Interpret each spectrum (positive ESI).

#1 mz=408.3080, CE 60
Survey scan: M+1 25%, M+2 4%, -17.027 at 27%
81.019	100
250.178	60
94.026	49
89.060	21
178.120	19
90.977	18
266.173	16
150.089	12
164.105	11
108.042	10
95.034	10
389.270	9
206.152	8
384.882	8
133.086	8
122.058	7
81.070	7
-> Tentative composition C22H43NNaO4+. Estimated probability 0.59. Retention 10.9 min.
Annotated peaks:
266.173 = C13H25NNaO3+
250.178 = C13H25NNaO2+
206.152 = C11H21NNaO+
178.120 = C9H17NNaO+
164.105 = C8H15NNaO+
150.089 = C7H13NNaO+
122.058 = C5H9NNaO+
108.042 = C4H7NNaO+
95.034 = C2H7O4+
94.026 = C3H5NNaO+
81.070 = C6H9+
81.019 = CH5O4+

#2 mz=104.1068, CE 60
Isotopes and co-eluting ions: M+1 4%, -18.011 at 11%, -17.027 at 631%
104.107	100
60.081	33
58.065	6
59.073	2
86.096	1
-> [M]+ of C5H14NO; best candidate, uncertain: Choline, C[N+](C)(C)CCO. Estimated probability 0.69. Retention 10.9 min.
Chance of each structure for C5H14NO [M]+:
Choline, C[N+](C)(C)CCO: 0.69
something else: 0.31
Annotated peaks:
104.107 = precursor
60.081 = C3H10N+ loss of C2H4O
58.065 = C3H8N+ loss of C2H6O

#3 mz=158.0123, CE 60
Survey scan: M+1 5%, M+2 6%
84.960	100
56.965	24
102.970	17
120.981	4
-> Probably not a sample metabolite as such: calcium adduct ion, CaC4H8NO3+. Estimated probability 0.67. Retention 10.9 min.

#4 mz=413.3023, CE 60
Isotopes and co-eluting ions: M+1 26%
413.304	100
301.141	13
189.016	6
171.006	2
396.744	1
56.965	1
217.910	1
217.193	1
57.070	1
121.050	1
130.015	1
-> By mass alone: 121.050 C4H9O4+, 57.070 C4H9+. Retention 11.0 min.

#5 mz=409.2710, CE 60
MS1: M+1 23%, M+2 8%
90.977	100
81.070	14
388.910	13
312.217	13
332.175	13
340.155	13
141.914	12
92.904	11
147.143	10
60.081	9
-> Composition C22H42KO4+; not identified further. Another ion of the same compound would help confirm this. Much of the strong signal is not assigned to this ion. Retention 11.1 min.

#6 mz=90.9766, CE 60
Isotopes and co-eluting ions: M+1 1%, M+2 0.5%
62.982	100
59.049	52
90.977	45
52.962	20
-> Likely inorganic or metal-containing ion. A better scan would help confirm this. Estimated probability 0.78. Retention 11.2 min.

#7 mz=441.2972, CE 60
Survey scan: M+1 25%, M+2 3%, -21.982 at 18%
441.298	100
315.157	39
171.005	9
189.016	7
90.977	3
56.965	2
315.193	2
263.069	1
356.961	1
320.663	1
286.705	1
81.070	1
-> [M+Na]+ of C26H42O4; a weak lead is Diisononyl phthalate, CC(C)CCCCCCOC(=O)c1ccccc1C(=O)OCCCCCCC(C)C or something close to it. Estimated probability 0.63. Retention 11.2 min.
Chance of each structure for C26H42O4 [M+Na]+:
Diisononyl phthalate, CC(C)CCCCCCOC(=O)c1ccccc1C(=O)OCCCCCCC(C)C: 0.63
Bis(3,5,5-trimethylhexyl) phthalate, CC(CCOC(=O)c1ccccc1C(=O)OCCC(C)CC(C)(C)C)CC(C)(C)C: 0.09
Dinonyl phthalate, CCCCCCCCCOC(=O)c1ccccc1C(=O)OCCCCCCCCC: 0.05
Di(2,6-dimethyl-4-heptyl) phthalate, CC(C)CC(CC(C)C)OC(=O)c1ccccc1C(=O)OC(CC(C)C)CC(C)C: 0.04
something else: 0.19
Annotated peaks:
441.298 = precursor
315.193 = C18H28NaO3+
315.157 = C17H24NaO4+
189.016 = C8H6NaO4+

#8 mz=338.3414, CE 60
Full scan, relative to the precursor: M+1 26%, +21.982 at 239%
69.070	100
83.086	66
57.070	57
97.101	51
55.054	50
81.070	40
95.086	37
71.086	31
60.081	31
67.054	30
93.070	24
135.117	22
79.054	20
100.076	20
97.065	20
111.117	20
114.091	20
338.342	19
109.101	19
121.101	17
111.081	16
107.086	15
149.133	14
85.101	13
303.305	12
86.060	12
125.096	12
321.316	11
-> C22H44NO+; most likely C22H43NO as [M+H]+. No structure assigned. Likely class: Fatty Acyls. Estimated probability 0.91. Retention 11.3 min.
Annotated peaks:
338.342 = precursor
321.316 = C22H41O+ loss of NH3
303.305 = C22H39+ loss of H2O + NH3
149.133 = C11H17+
135.117 = C10H15+
125.096 = C8H13O+
121.101 = C9H13+
114.091 = C6H12NO+
111.117 = C8H15+
111.081 = C7H11O+
109.101 = C8H13+
107.086 = C8H11+
100.076 = C5H10NO+
97.101 = C7H13+
97.065 = C6H9O+
95.086 = C7H11+
93.070 = C7H9+
86.060 = C4H8NO+
85.101 = C6H13+
83.086 = C6H11+
81.070 = C6H9+
79.054 = C6H7+
71.086 = C5H11+
69.070 = C5H9+
67.054 = C5H7+
60.081 = C3H10N+
57.070 = C4H9+
55.054 = C4H7+

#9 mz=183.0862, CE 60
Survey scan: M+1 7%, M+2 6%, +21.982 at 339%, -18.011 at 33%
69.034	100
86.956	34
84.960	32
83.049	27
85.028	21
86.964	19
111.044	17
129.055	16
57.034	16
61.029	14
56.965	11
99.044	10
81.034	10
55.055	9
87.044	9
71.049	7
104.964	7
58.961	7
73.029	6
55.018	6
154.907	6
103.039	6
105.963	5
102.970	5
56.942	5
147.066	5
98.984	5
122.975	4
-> [M+H]+ of C6H14O6; probably Mannitol, OCC(O)C(O)C(O)C(O)CO or a near isomer. Estimated probability 0.77. Retention 11.3 min.
Chance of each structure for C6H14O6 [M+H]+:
Mannitol, OCC(O)C(O)C(O)C(O)CO: 0.77
something else: 0.23
Annotated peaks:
147.066 = C6H11O4+ loss of 2 H2O
129.055 = C6H9O3+ loss of 3 H2O
111.044 = C6H7O2+ loss of H8O4
103.039 = C4H7O3+ loss of C2H8O3
99.044 = C5H7O2+ loss of CH8O4
87.044 = C4H7O2+ loss of C2H8O4
85.028 = C4H5O2+ loss of C2H10O4
83.049 = C5H7O+
81.034 = C5H5O+
73.029 = C3H5O2+
71.049 = C4H7O+
69.034 = C4H5O+
61.029 = C2H5O2+
57.034 = C3H5O+
55.055 = C4H7+
55.018 = C3H3O+

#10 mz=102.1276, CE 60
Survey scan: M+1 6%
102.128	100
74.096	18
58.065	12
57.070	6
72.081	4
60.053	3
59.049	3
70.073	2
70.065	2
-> [M+H]+ of C6H15N; best candidate, uncertain: Triethylamine, CCN(CC)CC. Estimated probability 0.62. Retention 11.4 min.
Chance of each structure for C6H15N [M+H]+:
Triethylamine, CCN(CC)CC: 0.62
something else: 0.38
Annotated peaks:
102.128 = precursor
74.096 = C4H12N+ loss of C2H4
72.081 = C4H10N+ loss of C2H6
58.065 = C3H8N+ loss of C3H8
57.070 = C4H9+ loss of C2H7N

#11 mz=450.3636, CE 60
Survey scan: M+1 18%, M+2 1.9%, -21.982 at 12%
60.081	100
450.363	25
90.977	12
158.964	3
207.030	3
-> Tentative composition C26H50NaO4+. What was isolated is the M+1 isotope of that ion. Retention 11.5 min.

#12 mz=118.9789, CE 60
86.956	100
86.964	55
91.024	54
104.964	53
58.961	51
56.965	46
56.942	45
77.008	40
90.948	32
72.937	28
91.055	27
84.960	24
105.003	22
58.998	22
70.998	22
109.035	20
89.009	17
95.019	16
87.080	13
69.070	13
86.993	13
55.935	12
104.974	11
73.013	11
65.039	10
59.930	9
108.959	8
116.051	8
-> Likely inorganic or metal-containing ion. Estimated probability 0.80. The spectrum may be mixed. Retention 11.7 min.

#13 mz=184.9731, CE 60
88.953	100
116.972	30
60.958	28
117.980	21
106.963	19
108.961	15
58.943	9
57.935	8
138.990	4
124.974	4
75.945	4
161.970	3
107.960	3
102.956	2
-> Likely inorganic or metal-containing ion. Estimated probability 0.80. The spectrum may be mixed. Retention 11.7 min.

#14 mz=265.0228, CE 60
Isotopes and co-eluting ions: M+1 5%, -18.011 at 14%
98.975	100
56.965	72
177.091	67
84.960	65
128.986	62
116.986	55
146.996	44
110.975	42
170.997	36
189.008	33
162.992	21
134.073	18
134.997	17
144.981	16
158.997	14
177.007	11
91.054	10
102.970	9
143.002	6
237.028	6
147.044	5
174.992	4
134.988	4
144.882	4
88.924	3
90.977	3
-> Probably not a sample metabolite as such: calcium adduct ion, CaC7H13O8+. Estimated probability 0.84. Retention 11.7 min.

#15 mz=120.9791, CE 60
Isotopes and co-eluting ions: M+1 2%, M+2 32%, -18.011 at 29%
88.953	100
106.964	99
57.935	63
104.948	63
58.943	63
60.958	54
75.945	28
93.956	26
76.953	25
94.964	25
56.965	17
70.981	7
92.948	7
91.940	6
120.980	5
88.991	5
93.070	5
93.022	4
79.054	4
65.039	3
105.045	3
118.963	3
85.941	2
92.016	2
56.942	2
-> Likely inorganic or metal-containing ion. Estimated probability 0.80. Retention 11.7 min.

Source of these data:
Species: Cormus domestica
Instrument: Thermo Q Exactive Orbitrap
Method: positive mode, data-dependent top5 MS2
Time: T3 (ripening stage 3)
Material: fruit
Extract: ethanol:water 4:1
Sample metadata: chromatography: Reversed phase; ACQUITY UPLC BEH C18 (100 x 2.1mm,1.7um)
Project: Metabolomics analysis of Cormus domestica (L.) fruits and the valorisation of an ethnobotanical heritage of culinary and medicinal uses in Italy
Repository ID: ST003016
